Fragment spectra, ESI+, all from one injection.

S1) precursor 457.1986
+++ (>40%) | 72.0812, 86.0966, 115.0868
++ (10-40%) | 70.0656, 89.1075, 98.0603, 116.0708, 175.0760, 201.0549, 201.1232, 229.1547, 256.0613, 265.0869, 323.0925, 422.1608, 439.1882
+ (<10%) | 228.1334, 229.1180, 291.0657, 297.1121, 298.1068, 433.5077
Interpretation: Losses from the precursor: H2O to 439.1882, H2O + NH3 to 422.1608. Formula candidates: C25H25N6O3+ 0.56; C24H29N2O7+ 0.25. If right, neutral C25H24N6O3, [M+H]+. If C25H25N6O3+: fragment formulas: 439.1882 C25H23N6O2+, 422.1608 C25H20N5O2+, 323.0925 C20H11N4O+, 265.0869 C17H13O3+, 201.1232 C9H17N2O3+, 201.0549 C12H9O3+, 175.0760 C11H11O2+, 116.0708 C5H10NO2+, 115.0868 C5H11N2O+, 98.0603 C5H8NO+, 89.1075 C4H13N2+, 86.0966 C5H12N+, 72.0812 C4H10N+, 70.0656 C4H8N+. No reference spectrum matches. RT = 4.6 min

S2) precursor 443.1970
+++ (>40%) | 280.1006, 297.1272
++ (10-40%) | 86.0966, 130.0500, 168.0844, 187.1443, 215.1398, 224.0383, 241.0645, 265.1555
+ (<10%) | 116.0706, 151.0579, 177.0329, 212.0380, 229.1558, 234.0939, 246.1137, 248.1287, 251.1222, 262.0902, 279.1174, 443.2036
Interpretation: By mass alone: 130.0500 C5H8NO3+, 116.0706 C5H10NO2+, 86.0966 C5H12N+. Formula candidates: C19H31N4O6S+ 0.18. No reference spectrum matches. RT = 4.6 min

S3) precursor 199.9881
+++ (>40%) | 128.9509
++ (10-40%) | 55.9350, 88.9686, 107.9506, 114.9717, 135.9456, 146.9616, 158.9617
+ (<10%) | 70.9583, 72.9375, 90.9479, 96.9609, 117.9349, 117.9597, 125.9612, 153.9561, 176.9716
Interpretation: Reads as inorganic or metal-containing ion. RT = 4.6 min

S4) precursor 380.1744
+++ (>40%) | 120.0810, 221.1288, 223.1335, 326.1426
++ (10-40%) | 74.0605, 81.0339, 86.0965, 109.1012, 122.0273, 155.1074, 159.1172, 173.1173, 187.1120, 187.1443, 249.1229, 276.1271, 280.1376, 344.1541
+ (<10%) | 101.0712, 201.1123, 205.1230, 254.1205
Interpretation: Losses from the precursor: 2 H2O to 344.1541, 3 H2O to 326.1426. By mass alone: 173.1173 C9H17O3+, 159.1172 C12H15+, 155.1074 C9H15O2+, 120.0810 C8H10N+, 109.1012 C8H13+, 101.0712 C4H9N2O+, 86.0965 C5H12N+, 81.0339 C5H5O+, 74.0605 C3H8NO+. Often a marker: 120.0810 (phenylalanine immonium), 86.0965 (leucine or isoleucine immonium); isomers are possible. No formula scored well. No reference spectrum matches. RT = 4.4 min

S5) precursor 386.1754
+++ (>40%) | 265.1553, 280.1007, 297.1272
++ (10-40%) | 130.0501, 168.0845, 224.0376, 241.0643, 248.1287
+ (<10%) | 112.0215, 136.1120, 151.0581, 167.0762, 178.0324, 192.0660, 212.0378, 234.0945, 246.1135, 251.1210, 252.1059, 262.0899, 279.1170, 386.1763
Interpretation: By mass alone: 130.0501 C5H8NO3+. Formula candidates: C17H28N3O5S+ 0.11. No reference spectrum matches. RT = 4.6 min

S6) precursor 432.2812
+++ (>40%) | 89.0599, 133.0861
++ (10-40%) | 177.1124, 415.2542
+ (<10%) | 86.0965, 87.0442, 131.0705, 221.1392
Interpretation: Likely Nonaethylene glycol, OCCOCCOCCOCCOCCOCCOCCOCCOCCO (C18H38O10, [M+NH4]+). Class: Organooxygen compounds. RT = 4.4 min.
Candidates for C18H38O10 [M+NH4]+, with the chance of each: 0.88 Nonaethylene glycol, OCCOCCOCCOCCOCCOCCOCCOCCOCCO; 0.12 other
Peak formulas, by exact mass: 415.2542 C18H39O10+ loss of NH3; 177.1124 C8H17O4+ (*CCOCCOCCOCCO); 133.0861 C6H13O3+ (*CCOCCOCCO); 89.0599 C4H9O2+ (*CCOCCO); 87.0442 C4H7O2+

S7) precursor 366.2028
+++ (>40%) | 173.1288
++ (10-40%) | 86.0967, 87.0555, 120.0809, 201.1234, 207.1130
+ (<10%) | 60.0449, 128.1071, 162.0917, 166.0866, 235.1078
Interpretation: [M+H]+ of C18H27N3O5; a weak lead is Ser-Leu-Phe, CC(C)CC(NC(=O)C(N)CO)C(=O)NC(Cc1ccccc1)C(=O)O or something close to it. Class: Polypeptides. RT = 4.4 min.
Candidates for C18H27N3O5 [M+H]+, with the chance of each: 0.26 Ser-Leu-Phe, CC(C)CC(NC(=O)C(N)CO)C(=O)NC(Cc1ccccc1)C(=O)O; 0.07 Ser-Ile-Phe, CCC(C)C(NC(=O)C(N)CO)C(=O)NC(Cc1ccccc1)C(=O)O; 0.67 other
Peak formulas, by exact mass: 235.1078 C12H15N2O3+; 207.1130 C11H15N2O2+; 201.1234 C9H17N2O3+; 173.1288 C8H17N2O2+; 166.0866 C9H12NO2+; 128.1071 C7H14NO+; 120.0809 C8H10N+; 87.0555 C3H7N2O+; 86.0967 C5H12N+; 60.0449 C2H6NO+

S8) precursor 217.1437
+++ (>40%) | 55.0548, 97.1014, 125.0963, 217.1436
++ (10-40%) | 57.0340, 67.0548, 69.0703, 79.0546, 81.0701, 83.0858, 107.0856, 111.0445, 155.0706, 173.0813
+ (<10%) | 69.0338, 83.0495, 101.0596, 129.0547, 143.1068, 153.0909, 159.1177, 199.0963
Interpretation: A weak lead: MG 8:0;O, C11H22O5, [M+H-H2O]+. RT = 4.7 min.
Peak formulas, by exact mass: 217.1436 precursor; 173.0813 C8H13O4+ loss of C3H8; 155.0706 C8H11O3+ loss of C3H10O; 143.1068 C8H15O2+ loss of C3H6O2; 125.0963 C8H13O+ loss of C3H8O3; 111.0445 C6H7O2+; 107.0856 C8H11+; 101.0596 C5H9O2+; 97.1014 C7H13+; 83.0858 C6H11+; 83.0495 C5H7O+; 81.0701 C6H9+; 79.0546 C6H7+; 69.0703 C5H9+; 69.0338 C4H5O+; 67.0548 C5H7+; 57.0340 C3H5O+; 55.0548 C4H7+

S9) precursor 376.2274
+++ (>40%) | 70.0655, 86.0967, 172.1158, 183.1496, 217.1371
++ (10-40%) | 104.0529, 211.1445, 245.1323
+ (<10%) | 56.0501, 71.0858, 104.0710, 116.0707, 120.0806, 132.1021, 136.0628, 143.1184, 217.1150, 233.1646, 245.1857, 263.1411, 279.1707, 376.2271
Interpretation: By mass alone: 120.0806 C8H10N+, 116.0707 C5H10NO2+, 104.0710 C4H10NO2+, 86.0967 C5H12N+, 70.0655 C4H8N+, 56.0501 C3H6N+. Often a marker: 86.0967 (leucine or isoleucine immonium), 70.0655 (proline immonium); isomers are possible. Formula candidates: C17H34N3O4S+ 0.16. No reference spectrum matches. RT = 4.5 min

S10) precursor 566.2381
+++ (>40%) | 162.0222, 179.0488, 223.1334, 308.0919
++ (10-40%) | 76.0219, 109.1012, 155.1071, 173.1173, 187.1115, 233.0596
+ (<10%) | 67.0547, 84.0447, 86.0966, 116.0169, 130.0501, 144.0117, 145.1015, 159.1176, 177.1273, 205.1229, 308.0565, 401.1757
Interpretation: Tentative composition C23H40N3O11S+. RT = 4.5 min.
Peak formulas, by exact mass: 308.0565 C17H10NO5+; 223.1334 C13H19O3+; 205.1229 C13H17O2+; 187.1115 C13H15O+; 177.1273 C12H17O+; 173.1173 C9H17O3+; 162.0222 C5H8NO3S+; 159.1176 C12H15+; 155.1071 C9H15O2+; 145.1015 C11H13+; 144.0117 C5H6NO2S+; 130.0501 C5H8NO3+; 116.0169 C4H6NOS+; 109.1012 C8H13+; 86.0966 C5H12N+; 84.0447 C4H6NO+; 76.0219 C2H6NS+; 67.0547 C5H7+

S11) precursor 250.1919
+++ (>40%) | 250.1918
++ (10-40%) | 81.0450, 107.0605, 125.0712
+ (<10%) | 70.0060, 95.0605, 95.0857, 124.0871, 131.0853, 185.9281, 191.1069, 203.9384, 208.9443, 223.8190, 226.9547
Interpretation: Tentative composition C14H24N3O+. RT = 4.4 min.
Peak formulas, by exact mass: 250.1918 precursor; 125.0712 C6H9N2O+; 124.0871 C6H10N3+; 107.0605 C6H7N2+; 95.0605 C5H7N2+; 81.0450 C4H5N2+

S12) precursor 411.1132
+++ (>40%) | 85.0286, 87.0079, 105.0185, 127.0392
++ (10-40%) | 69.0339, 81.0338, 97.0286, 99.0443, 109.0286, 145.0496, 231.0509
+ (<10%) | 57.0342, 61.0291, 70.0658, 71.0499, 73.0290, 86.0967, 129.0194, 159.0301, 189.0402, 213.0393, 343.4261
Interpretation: Tentative composition C15H23O13+. RT = 4.4 min.
Candidates for C15H24O14 [M+H-H2O]+, with the chance of each: 0.11 O=C(O)CC(=O)OCC1OC(OC2C(CO)OC(O)C(O)C2O)C(O)C(O)C1O (in silico); 0.06 O=C(O)CC(=O)OCC1OC(OCC2OC(O)C(O)C(O)C2O)C(O)C(O)C1O (in silico); 0.83 other
Peak formulas, by exact mass: 231.0509 C9H11O7+; 145.0496 C6H9O4+; 127.0392 C6H7O3+; 109.0286 C6H5O2+; 105.0185 C3H5O4+; 99.0443 C5H7O2+; 97.0286 C5H5O2+; 87.0079 C3H3O3+; 85.0286 C4H5O2+; 81.0338 C5H5O+; 69.0339 C4H5O+; 57.0342 C3H5O+

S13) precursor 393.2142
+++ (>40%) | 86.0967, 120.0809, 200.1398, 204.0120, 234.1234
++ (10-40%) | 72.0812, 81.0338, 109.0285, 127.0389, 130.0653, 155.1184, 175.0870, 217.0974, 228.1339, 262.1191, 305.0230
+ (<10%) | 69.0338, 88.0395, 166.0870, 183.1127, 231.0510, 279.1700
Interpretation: [M+H]+ of C19H28N4O5; a weak lead is Asn-Ile-Phe, CCC(C)C(NC(=O)C(N)CC(N)=O)C(=O)NC(Cc1ccccc1)C(=O)O or something close to it. Class: Polypeptides. RT = 4.4 min.
Peak formulas, by exact mass: 279.1700 C15H23N2O3+; 262.1191 C13H16N3O3+; 234.1234 C12H16N3O2+; 228.1339 C10H18N3O3+; 217.0974 C12H13N2O2+; 200.1398 C9H18N3O2+; 183.1127 C9H15N2O2+; 175.0870 C10H11N2O+; 166.0870 C9H12NO2+; 155.1184 C8H15N2O+; 130.0653 C9H8N+; 127.0389 C6H7O3+; 120.0809 C8H10N+; 109.0285 C6H5O2+; 88.0395 C3H6NO2+; 86.0967 C5H12N+; 81.0338 C5H5O+; 72.0812 C4H10N+; 69.0338 C4H5O+

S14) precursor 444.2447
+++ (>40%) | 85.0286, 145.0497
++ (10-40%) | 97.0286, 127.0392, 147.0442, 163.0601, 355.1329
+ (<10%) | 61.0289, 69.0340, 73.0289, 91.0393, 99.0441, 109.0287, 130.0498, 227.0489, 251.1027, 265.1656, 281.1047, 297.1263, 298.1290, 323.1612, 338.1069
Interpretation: [M+NH4]+ of C18H34O11; a weak lead is CCCCCCOC1OC(COC2OC(CO)C(O)C(O)C2O)C(O)C(O)C1O or something close to it. Class: Fatty Acyls. RT = 4.5 min.
Candidates for C18H34O11 [M+NH4]+, with the chance of each: 0.25 CCCCCCOC1OC(CO)C(OC2OC(CO)C(O)C(O)C2O)C(O)C1O; 0.04 CCCCCCOC1OC(COC2OC(CO)C(O)C(O)C2O)C(O)C(O)C1O; 0.71 other
Peak formulas, by exact mass: 163.0601 C6H11O5+; 147.0442 C9H7O2+; 145.0497 C6H9O4+; 127.0392 C6H7O3+; 109.0287 C6H5O2+; 99.0441 C5H7O2+; 97.0286 C5H5O2+; 91.0393 C3H7O3+; 85.0286 C4H5O2+; 69.0340 C4H5O+; 61.0289 C2H5O2+

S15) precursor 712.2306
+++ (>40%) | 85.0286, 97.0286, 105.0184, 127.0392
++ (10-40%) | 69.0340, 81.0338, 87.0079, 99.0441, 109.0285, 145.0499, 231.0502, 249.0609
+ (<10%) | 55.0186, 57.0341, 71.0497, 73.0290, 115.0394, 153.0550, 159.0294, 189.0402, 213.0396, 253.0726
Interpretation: C28H42NO20+; most likely C28H38O20 as [M+NH4]+. No structure assigned. RT = 4.4 min.
Peak formulas, by exact mass: 249.0609 C9H13O8+; 231.0502 C9H11O7+; 213.0396 C9H9O6+; 189.0402 C7H9O6+; 159.0294 C6H7O5+; 145.0499 C6H9O4+; 127.0392 C6H7O3+; 109.0285 C6H5O2+; 105.0184 C3H5O4+; 99.0441 C5H7O2+; 97.0286 C5H5O2+; 87.0079 C3H3O3+; 85.0286 C4H5O2+; 81.0338 C5H5O+; 73.0290 C3H5O2+; 69.0340 C4H5O+

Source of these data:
MS platform: Q Exactive
This injection: method: reverse phase C18, positive ESI, Q Exactive; extract: methanol-water 1:1; material: Tomato
Dataset: Burger ingredients common human diet
Tags: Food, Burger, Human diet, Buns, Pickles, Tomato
